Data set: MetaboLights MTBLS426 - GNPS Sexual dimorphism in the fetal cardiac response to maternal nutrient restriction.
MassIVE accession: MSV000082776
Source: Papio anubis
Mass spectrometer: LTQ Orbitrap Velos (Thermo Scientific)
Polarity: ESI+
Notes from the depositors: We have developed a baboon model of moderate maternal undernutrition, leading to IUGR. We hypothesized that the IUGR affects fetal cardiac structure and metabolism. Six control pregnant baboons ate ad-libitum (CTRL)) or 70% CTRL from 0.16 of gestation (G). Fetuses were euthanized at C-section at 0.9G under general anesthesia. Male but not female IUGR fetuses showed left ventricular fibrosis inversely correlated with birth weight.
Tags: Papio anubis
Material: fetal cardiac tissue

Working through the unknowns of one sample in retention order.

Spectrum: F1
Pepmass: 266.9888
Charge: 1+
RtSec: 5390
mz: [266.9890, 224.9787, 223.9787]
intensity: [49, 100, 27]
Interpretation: Likely inorganic or metal-containing ion. Estimated probability 0.80.

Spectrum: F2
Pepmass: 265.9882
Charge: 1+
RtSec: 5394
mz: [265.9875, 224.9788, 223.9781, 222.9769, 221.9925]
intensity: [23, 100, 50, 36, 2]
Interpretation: Likely inorganic or metal-containing ion. Estimated probability 0.80.

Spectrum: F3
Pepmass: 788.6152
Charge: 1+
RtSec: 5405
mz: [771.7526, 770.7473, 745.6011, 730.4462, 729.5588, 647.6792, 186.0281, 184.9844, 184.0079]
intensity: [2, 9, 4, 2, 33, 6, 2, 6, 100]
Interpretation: Tentative composition C44H87NO8P+.
